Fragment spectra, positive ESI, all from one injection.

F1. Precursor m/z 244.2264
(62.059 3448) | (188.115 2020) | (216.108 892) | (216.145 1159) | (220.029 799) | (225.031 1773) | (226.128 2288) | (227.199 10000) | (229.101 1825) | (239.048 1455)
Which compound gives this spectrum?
Mass differences fit NH3 to 227.199. Formula candidates: C14H30NO2+ 0.58. Top candidate: [M+H]+ of C14H29NO2. Under C14H30NO2+: fragment formulas: 227.199 C14H27O2+, 62.059 C2H8NO+. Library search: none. Retention 7.7 min.

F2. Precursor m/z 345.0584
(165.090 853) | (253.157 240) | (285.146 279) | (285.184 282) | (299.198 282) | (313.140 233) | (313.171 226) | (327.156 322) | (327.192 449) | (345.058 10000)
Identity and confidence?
No formula scored well. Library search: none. Retention 8.2 min.

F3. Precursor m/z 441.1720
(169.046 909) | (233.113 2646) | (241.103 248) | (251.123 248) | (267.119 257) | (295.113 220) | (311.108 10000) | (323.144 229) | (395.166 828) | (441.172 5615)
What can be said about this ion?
No formula scored well. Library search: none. Retention 7.8 min.

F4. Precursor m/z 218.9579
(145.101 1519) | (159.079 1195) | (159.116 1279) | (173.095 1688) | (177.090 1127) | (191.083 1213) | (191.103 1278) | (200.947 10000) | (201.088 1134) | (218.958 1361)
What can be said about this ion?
Mass differences fit H2O to 200.947. No formula scored well. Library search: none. Retention 3.9 min.

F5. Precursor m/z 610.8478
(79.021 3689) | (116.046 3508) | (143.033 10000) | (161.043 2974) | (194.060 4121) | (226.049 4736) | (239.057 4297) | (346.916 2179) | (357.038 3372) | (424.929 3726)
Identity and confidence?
By mass alone: 161.043 C6H9O5+, 143.033 C6H7O4+. No formula scored well. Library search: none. Retention 5.2 min.

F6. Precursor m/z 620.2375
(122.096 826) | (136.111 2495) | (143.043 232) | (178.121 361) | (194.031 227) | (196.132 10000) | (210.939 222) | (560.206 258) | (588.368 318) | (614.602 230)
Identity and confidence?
By mass alone: 136.111 C9H14N+, 122.096 C8H12N+. No formula scored well. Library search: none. Retention 6.9 min.

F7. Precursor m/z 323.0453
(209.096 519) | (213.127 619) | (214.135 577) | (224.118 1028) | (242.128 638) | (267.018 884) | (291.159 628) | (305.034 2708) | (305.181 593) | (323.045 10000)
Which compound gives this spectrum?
Mass differences fit H2O to 305.034. No formula scored well. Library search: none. Retention 8.0 min.

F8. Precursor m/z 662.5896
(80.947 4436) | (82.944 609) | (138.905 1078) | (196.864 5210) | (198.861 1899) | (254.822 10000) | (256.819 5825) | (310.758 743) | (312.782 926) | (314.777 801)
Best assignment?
Reads as inorganic or metal-containing ion. (p = 0.65). Retention 0.6 min.

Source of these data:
Source given for the study: environmental samples
Acquired on: LTQ Orbitrap Elite
This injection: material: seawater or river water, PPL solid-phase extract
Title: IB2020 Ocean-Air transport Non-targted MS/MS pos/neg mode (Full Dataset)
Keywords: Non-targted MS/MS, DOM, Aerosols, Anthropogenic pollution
